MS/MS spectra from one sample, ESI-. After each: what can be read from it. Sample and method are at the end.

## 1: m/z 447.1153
# ≤ 5 %
85.029 [C4H5O2-]	73.030 [C3H5O2-]	105.019 [C3H5O4-]	133.014	99.009	255.051
# 5–20 %
153.020 [C7H5O4-]	59.014 [C2H3O2-]	71.014 [C3H3O2-]	89.024 [C3H5O3-]
# > 20 %
447.115 [C18H23O13- (precursor)]	152.012 [C7H4O4-•]	108.022 [C6H4O2-•]	109.030 [C6H5O2-]
Annotation: Tentatively O=C(O)c1cc(OC2OC(CO)C(O)C(O)C2OC2OCC(O)(CO)C2O)ccc1O or a related isomer (C18H24O13, [M-H]-). Confidence 0.63. CE 27.5.
Ranked candidates for C18H24O13 [M-H]-: O=C(O)c1cc(OC2OC(CO)C(O)C(O)C2OC2OCC(O)(CO)C2O)ccc1O, p=63% | other, p=37%

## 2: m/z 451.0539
# ≤ 5 %
353.087	289.071	79.957	85.030
# 5–20 %
191.056 [C7H11O6-]
# > 20 %
96.960 [HO4S-]
Annotation: Best ion formula, uncertain: C16H19O13S-. Confidence 0.70. CE 27.5.
Ranked candidates for C16H20O13S [M-H]-: O=C(CC(OS(=O)(=O)O)c1ccc(O)c(O)c1)OC1CC(O)(C(=O)O)CC(O)C1O (in silico), p=11% | other, p=89%

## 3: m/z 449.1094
# 5–20 %
59.014 [C2H3O2-]	63.024 [C5H3-]	65.003 [C4HO-]	83.014 [C4H3O2-]	124.017	125.025 [C6H5O3-]	135.045 [C8H7O2-]	169.014 [C7H5O5-]
# > 20 %
269.046 [C15H9O5- (C6H12O6 lost)]	152.012 [C7H4O4-•]	151.004	449.110 [C21H21O11- (precursor)]	178.999	107.014
Annotation: Tentatively O=C1c2c(O)cc(O)cc2OC(c2ccc(O)cc2)C1OC1OC(CO)C(O)C(O)C1O or a related isomer (C21H22O11, [M-H]-). Likely class: Flavonoids. Confidence 0.51. CE 27.5.
Ranked candidates for C21H22O11 [M-H]-: O=C1c2c(O)cc(O)cc2OC(c2ccc(O)cc2)C1OC1OC(CO)C(O)C(O)C1O, p=38% | other, p=62%

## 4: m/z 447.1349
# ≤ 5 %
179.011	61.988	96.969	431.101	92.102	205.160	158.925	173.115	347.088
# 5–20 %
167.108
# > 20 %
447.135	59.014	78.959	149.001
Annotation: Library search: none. Formula: undetermined. By mass alone: 167.108 C10H15O2-, 59.014 C2H3O2-. CE 27.5.

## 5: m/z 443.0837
# ≤ 5 %
175.040 [C10H7O3-]	160.017	71.014 [C3H3O2-]	89.025	87.009	161.024
# 5–20 %
60.993 [CHO3-]	353.088 [C16H17O9- (C2H2O4 lost)]	245.045 [C13H9O5- (C5H10O8 lost)]	85.030 [C4H5O2-]	96.960
# > 20 %
88.988 [C2HO4-]	191.056 [C7H11O6-]	59.014 [C2H3O2-]
Annotation: Best ion formula, uncertain: C18H19O13-. Confidence 0.63. CE 27.5.

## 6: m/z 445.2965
# ≤ 5 %
92.107	129.965	237.214
# > 20 %
150.069 [C9H10O2-•]	59.014 [C2H3O2-]	135.045 [C8H7O2-]	151.077 [C9H11O2-]
Annotation: Best ion formula, uncertain: C27H41O5-. Confidence 0.74. CE 27.5.

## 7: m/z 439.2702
# ≤ 5 %
61.988	83.050
# 5–20 %
96.960	125.097 [C8H13O-]	59.014 [C2H3O2-]
# > 20 %
169.087 [C9H13O3-]	99.045 [C5H7O2-]
Annotation: Best ion formula, uncertain: C24H39O7-. Confidence 0.87. CE 27.5.

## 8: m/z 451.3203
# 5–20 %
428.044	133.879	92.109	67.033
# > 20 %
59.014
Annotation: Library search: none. Tentative formulas, best first: C30H43O3- (43% of fragment height). By mass alone: 59.014 C2H3O2-. CE 27.5.

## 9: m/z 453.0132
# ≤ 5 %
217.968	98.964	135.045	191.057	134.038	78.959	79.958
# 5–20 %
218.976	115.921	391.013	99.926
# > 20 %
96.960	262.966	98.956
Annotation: Reads as inorganic or metal-containing ion. Confidence 0.80. CE 27.5.

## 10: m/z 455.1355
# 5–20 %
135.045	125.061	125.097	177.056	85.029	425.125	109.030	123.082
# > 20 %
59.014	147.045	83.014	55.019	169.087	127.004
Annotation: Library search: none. Tentative formulas, best first: C24H23O9- (100% of fragment height); C25H27O4S2- (100% of fragment height). The first would be C24H24O9 as [M-H]-. Assuming C24H23O9-: fragments: 425.125 C23H21O8-, 177.056 C10H9O3-, 169.087 C9H13O3-, 147.045 C9H7O2-, 135.045 C8H7O2-, 127.004 C5H3O4-, 125.097 C8H13O-, 125.061 C7H9O2-, 123.082 C8H11O-, 109.030 C6H5O2-, 85.029 C4H5O2-, 83.014 C4H3O2-, 59.014 C2H3O2-, 55.019 C3H3O-. CE 27.5.

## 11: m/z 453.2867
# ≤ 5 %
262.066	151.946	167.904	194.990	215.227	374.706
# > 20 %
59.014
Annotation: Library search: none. Tentative formulas, best first: C26H45O2S2- (62% of fragment height); C25H41O7- (62% of fragment height). The first would be C26H46O2S2 as [M-H]-. By mass alone: 59.014 C2H3O2-. CE 27.5.

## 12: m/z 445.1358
# ≤ 5 %
163.040 [C9H7O3-]	385.116 [C17H21O10- (C2H4O2 lost)]	152.012	59.014	265.073	135.045	283.083
# 5–20 %
193.014 [C9H5O5-]	121.030 [C7H5O2-]
# > 20 %
223.062 [C11H11O5-]	164.048 [C9H8O3-•]	149.025 [C8H5O3-]	208.038 [C10H8O5-•]	179.071 [C10H11O3-]
Annotation: Tentatively Sinapic acid O-glucoside, COc1cc(C=CC(=O)O)cc(OC)c1OC1OC(CO)C(O)C(O)C1O or a related isomer (C17H22O10, [M+CH3COO]-). Confidence 0.50. CE 27.5.
Ranked candidates for C17H22O10 [M+CH3COO]-: Sinapic acid O-glucoside, COc1cc(C=CC(=O)O)cc(OC)c1OC1OC(CO)C(O)C(O)C1O, p=13% | other, p=87%

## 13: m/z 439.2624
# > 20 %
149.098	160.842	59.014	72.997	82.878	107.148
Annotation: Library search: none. Formula: undetermined. By mass alone: 149.098 C10H13O-, 59.014 C2H3O2-. CE 27.5.

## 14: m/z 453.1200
# ≤ 5 %
121.030 [C7H5O2-]	123.045 [C7H7O2-]	125.024 [C6H5O3-]	137.025	165.020	96.960	59.014
# 5–20 %
135.045 [C8H7O2-]	109.030 [C6H5O2-]	245.082 [C14H13O4-]	151.040 [C8H7O3-]
# > 20 %
163.040 [C9H7O3-]	91.055 [C7H7-]	289.073 [C15H13O6- (C9H8O3 lost)]
Annotation: Best ion formula, uncertain: C24H21O9-. Confidence 0.51. CE 27.5.

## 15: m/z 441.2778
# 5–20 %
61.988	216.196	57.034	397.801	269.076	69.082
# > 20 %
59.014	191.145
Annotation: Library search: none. Formula: undetermined. By mass alone: 59.014 C2H3O2-, 57.034 C3H5O-. CE 27.5.

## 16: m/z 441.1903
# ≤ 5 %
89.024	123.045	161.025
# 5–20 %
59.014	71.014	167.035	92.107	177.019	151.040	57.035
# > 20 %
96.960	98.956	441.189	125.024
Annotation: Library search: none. Formula: undetermined. By mass alone: 125.024 C6H5O3-, 71.014 C3H3O2-, 59.014 C2H3O2-, 57.035 C3H5O-. CE 27.5.

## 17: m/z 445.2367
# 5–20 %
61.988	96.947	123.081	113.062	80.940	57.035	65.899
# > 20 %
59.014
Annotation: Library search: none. Formula: undetermined. By mass alone: 59.014 C2H3O2-, 57.035 C3H5O-. CE 27.5.

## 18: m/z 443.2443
# ≤ 5 %
147.046	61.988
# > 20 %
59.014 [C2H3O2-]
Annotation: Ion C26H35O6-, likely [M-H]- of C26H36O6; structure open. Confidence 0.75. CE 27.5.

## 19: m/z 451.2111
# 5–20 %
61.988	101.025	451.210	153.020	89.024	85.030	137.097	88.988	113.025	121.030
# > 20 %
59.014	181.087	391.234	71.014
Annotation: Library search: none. Tentative formulas, best first: C20H36O9P- (91% of fragment height). By mass alone: 137.097 C9H13O-, 113.025 C5H5O3-, 101.025 C4H5O3-, 89.024 C3H5O3-, 85.030 C4H5O2-, 71.014 C3H3O2-, 59.014 C2H3O2-. CE 27.5.

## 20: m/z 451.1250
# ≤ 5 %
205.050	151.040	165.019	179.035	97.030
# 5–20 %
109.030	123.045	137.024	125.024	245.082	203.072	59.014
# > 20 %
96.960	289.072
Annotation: The ion is C21H23O11-. Some main peaks are unassigned, so the spectrum may be mixed. CE 27.5.

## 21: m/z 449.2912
# ≤ 5 %
61.988	135.081	253.181	85.030	141.835	262.708
# > 20 %
59.014 [C2H3O2-]
Annotation: Ion C26H41O6-, likely [M-H]- of C26H42O6; structure open. Confidence 0.78. CE 27.5.

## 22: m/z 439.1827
# 5–20 %
161.046 [C6H9O5-]	85.030 [C4H5O2-]	113.025 [C5H5O3-]	73.029 [C3H5O2-]	89.025 [C3H5O3-]	125.024 [C6H5O3-]	83.014 [C4H3O2-]
# > 20 %
96.960	59.014 [C2H3O2-]	247.119 [C11H19O6- (C7H12O6 lost)]	71.014 [C3H3O2-]	101.024 [C4H5O3-]	131.035 [C5H7O4-]	379.162 [C16H27O10- (C2H4O2 lost)]
Annotation: Ion C18H31O12-, likely [M+CH3COO]- of C16H28O10; structure open. Confidence 0.91. CE 27.5.

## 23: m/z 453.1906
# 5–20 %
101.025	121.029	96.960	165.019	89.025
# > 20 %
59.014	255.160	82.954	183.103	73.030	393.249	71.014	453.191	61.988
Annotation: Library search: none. Formula: undetermined. By mass alone: 101.025 C4H5O3-, 89.025 C3H5O3-, 73.030 C3H5O2-, 71.014 C3H3O2-, 59.014 C2H3O2-. CE 27.5.

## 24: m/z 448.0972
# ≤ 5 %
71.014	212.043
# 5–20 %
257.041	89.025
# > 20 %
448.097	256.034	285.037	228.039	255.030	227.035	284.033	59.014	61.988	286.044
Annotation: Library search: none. Formula: undetermined. Mass differences fit C6H10O5 to 286.044. By mass alone: 89.025 C3H5O3-, 59.014 C2H3O2-. CE 27.5.

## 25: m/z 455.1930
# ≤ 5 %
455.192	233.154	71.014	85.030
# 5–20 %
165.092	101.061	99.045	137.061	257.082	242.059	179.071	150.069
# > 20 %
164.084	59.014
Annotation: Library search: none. Tentative formulas, best first: C22H31O10- (91% of fragment height); C23H27N4O6- (97% of fragment height). The first would be C22H32O10 as [M-H]-. Assuming C22H31O10-: fragments: 179.071 C10H11O3-, 165.092 C10H13O2-, 137.061 C8H9O2-, 101.061 C5H9O2-, 99.045 C5H7O2-, 59.014 C2H3O2-. CE 27.5.

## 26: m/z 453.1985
# 5–20 %
85.030 [C4H5O2-]	113.025 [C5H5O3-]	89.024 [C3H5O3-]	73.030 [C3H5O2-]	96.960	161.046 [C6H9O5-]	83.014 [C4H3O2-]	453.193
# > 20 %
59.014 [C2H3O2-]	261.135 [C12H21O6- (C7H12O6 lost)]	101.024 [C4H5O3-]	71.014 [C3H3O2-]	393.178 [C17H29O10- (C2H4O2 lost)]	131.035 [C5H7O4-]
Annotation: Ion C19H33O12-, likely [M+CH3COO]- of C17H30O10; structure open. Confidence 0.84. CE 27.5.

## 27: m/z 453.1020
# ≤ 5 %
173.045 [C7H9O5-]	93.035	73.029	98.956	453.105 [C13H26O15P- (precursor)]	59.014	113.024
# 5–20 %
96.960
# > 20 %
78.959 [O3P-]	110.985 [CH4O4P-]
Annotation: Best ion formula, uncertain: C13H26O15P-. Confidence 0.69. CE 27.5.

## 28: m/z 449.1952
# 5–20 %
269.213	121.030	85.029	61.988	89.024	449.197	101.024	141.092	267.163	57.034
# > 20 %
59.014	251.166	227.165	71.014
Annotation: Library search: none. Formula: undetermined. By mass alone: 141.092 C8H13O2-, 101.024 C4H5O3-, 89.024 C3H5O3-, 85.029 C4H5O2-, 71.014 C3H3O2-, 59.014 C2H3O2-, 57.034 C3H5O-. CE 27.5.

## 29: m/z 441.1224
# ≤ 5 %
176.084	426.100	165.056	303.053	259.027	59.014	91.024
# 5–20 %
136.991 [C3H5O4S-]	110.975 [CH3O4S-]
# > 20 %
96.960 [HO4S-]	441.123 [C20H25O9S- (precursor)]	167.002 [C4H7O5S-]	79.957	95.952
Annotation: Best ion formula, uncertain: C20H25O9S-. Confidence 0.51. CE 27.5.

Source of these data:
Organism listed for the study: Illicium henryi
Mass spectrometer: Q Exactive
Dataset: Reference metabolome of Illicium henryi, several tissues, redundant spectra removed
